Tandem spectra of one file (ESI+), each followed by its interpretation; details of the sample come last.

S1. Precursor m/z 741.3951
HIGH: 155.0822 [C7H11N2O2+]	183.1516	230.1131	245.1349	337.2255	365.2238	484.2951	512.2826	741.3915 [C36H53N8O9+ (precursor)] | MID: 120.0829	127.0868 [C6H11N2O+]	217.1380	231.1209	240.1746 [C17H22N+]	252.1293 [C7H18N5O5+]	302.1539	338.2248	399.2044	440.2471	497.2695	513.2840	594.3259	723.3776 [C36H51N8O8+ (loss of H2O)] | LOW: 185.1682	211.1482 [C16H19+]	268.1641	371.2227	494.0296
[M+H]+ of C36H52N8O9; a weak lead is CCC(C)C(NC(=O)C1CCCN1C(=O)CNC(=O)C1CCCN1C(=O)C(N)Cc1ccccc1)C(=O)N1CCCC1C(=O)NC(CC(N)=O)C(=O)O or something close to it. Elutes at 2.7 min.
Ranked candidates for C36H52N8O9 [M+H]+: CCC(C)C(NC(=O)C1CCCN1C(=O)CNC(=O)C1CCCN1C(=O)C(N)Cc1ccccc1)C(=O)N1CCCC1C(=O)NC(CC(N)=O)C(=O)O 0.52; CC(C)CC(NC(=O)C1CCCN1C(=O)CNC(=O)C1CCCN1C(=O)C(N)Cc1ccccc1)C(=O)N1CCCC1C(=O)NC(CC(N)=O)C(=O)O (in silico) 0.03; something else 0.45

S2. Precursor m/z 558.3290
HIGH: 263.1381	360.1900 | MID: 264.1405	361.1936 | LOW: 70.0701	126.0540	166.0817 [C4H12N3O4+]	171.1505 [C9H19N2O+]	181.1342 [C10H17N2O+]	195.1107	199.1401	200.1433 [C14H18N+]	213.1252	229.1548 [C11H21N2O3+]	368.3458	458.5342
[M+H]+ of C29H43N5O6; probably CC(C)C(N)C(=O)NC(C(=O)N1CCCC1C(=O)N1CCCC1C(=O)NC(Cc1ccccc1)C(=O)O)C(C)C or a near isomer. Likely class: Polypeptides. Elutes at 2.8 min.
Ranked candidates for C29H43N5O6 [M+H]+: CC(C)C(N)C(=O)NC(C(=O)N1CCCC1C(=O)N1CCCC1C(=O)NC(Cc1ccccc1)C(=O)O)C(C)C 0.75; something else 0.25

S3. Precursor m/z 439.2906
HIGH: 183.1514	211.1445 [C11H19N2O2+]	229.1531 [C11H21N2O3+]	326.2055 [C16H28N3O4+] | MID: 116.0743	126.0540 [C6H8NO2+]	177.0536 [C10H9O3+]	230.1594	246.0723	327.2155 | LOW: 70.0712	86.0985	100.0638	155.1642	178.1324 [C10H16N3+]	180.1116 [C9H14N3O+]	213.1533	227.1295	266.8467	271.8786	276.1307	289.0091	321.1057	335.0052	369.0682	383.1725	412.1100	417.6669
Tentative composition C22H39N4O5+. Elutes at 2.8 min.

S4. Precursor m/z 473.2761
HIGH: 217.1312	229.1572 | MID: 70.0670 [C4H8N+]	230.1582 | LOW: 120.0818 [C8H10N+]	126.1234	165.0511 [C4H9N2O5+]	183.1611 [C9H19N4+]	193.1539 [C8H21N2O3+]	203.1304	213.1160	224.0277 [C8H6N3O5+]	244.0923 [C9H14N3O5+]	246.1481 [C15H20NO2+]	261.1197 [C9H17N4O5+]	269.0689	279.1151	282.7476	303.1109 [C14H15N4O4+]	307.0091	317.1091	337.6822	378.1855 [C22H24N3O3+ (loss of C3H13NO2)]	380.1906	382.2000 [C23H28NO4+ (loss of C2H9N3O)]	386.6992	394.1806	426.7169
C25H37N4O5+; most likely C25H36N4O5 as [M+H]+. No structure assigned. Likely class: Polypeptides. This scan alone may not settle the call. Elutes at 2.8 min.
Ranked candidates for C25H36N4O5 [M+H]+: CCC(C)C(NC(=O)C1CCCN1C(=O)C(Cc1ccccc1)NC(=O)C1CCCN1)C(=O)O (in silico) 0.15; CC(C)CC(NC(=O)C1CCCN1C(=O)C(Cc1ccccc1)NC(=O)C1CCCN1)C(=O)O (in silico) 0.03; something else 0.82

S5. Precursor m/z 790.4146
HIGH: 229.1540 [C11H21N2O3+]	261.1240 [C14H17N2O3+]	286.1779	383.2288 | MID: 120.0813 [C8H10N+]	155.0852 [C12H11+]	217.1335 [C13H17N2O+]	230.1572	233.1271	245.1266	287.1824	384.2309	408.2013	530.2956	790.4119 [C41H56N7O9+ (precursor)] | LOW: 70.0670 [C4H8N+]	127.0886	136.0800	252.1341 [C12H18N3O3+]	270.1459	302.1556	337.2185	360.1949	365.2202	385.2338	505.2407	563.2823	627.3493
C41H56N7O9+; most likely C41H55N7O9 as [M+H]+. No structure assigned. This scan alone may not settle the call. Elutes at 3.0 min.
Ranked candidates for C41H55N7O9 [M+H]+: CCC(C)C(NC(=O)C1CCCN1C(=O)CNC(=O)C1CCCN1C(=O)C(Cc1ccccc1)NC(=O)C1CCCN1C(=O)C(N)Cc1ccc(O)cc1)C(=O)O 0.44; something else 0.56

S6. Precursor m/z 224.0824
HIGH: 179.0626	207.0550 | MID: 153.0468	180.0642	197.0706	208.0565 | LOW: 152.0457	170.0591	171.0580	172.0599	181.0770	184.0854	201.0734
Best structure, with high confidence: phenazine-1-carboxamide, NC(=O)c1cccc2nc3ccccc3nc12 (C13H9N3O, [M+H]+). Some main peaks are unassigned, so the spectrum may be mixed. Elutes at 3.1 min.

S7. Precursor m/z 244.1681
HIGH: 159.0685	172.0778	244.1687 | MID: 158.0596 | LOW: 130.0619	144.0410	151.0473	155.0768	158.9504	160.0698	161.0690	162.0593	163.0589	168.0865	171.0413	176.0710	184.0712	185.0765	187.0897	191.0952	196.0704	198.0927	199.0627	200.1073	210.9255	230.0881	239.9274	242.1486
C16H22NO+; most likely C16H21NO as [M+H]+. No structure assigned. Elutes at 3.4 min.

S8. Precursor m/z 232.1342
HIGH: 159.0689	172.0767 [C11H10NO+ (loss of C3H8O)]	232.1322 [C14H18NO2+ (precursor)] | MID: 158.0572	162.0471	163.0589	173.0848	186.0866 | LOW: 120.0467	128.9594	131.0670	144.0486	147.0707	161.0790	162.1648	168.9304	175.0664	176.0710 [C10H10NO2+ (loss of C4H8)]	187.0896	216.1321	230.1557
Tentative composition C14H18NO2+. Elutes at 3.4 min.
Ranked candidates for C14H17NO2 [M+H]+: 1-hydroxy-2-pentylquinolin-4-one, CCCCCc1cc(=O)c2ccccc2n1O 0.08; CC(C)(O)CCc1cc(=O)c2ccccc2[nH]1 (in silico) 0.03; something else 0.89

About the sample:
Sample origin: Pseudomonas aeruginosa
Acquired on: microTOF LC
Study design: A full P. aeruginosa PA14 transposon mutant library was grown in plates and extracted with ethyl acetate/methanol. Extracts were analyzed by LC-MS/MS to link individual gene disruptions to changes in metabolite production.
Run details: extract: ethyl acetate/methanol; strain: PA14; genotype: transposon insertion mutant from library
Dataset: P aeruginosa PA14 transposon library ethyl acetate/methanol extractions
Keywords: proteomics
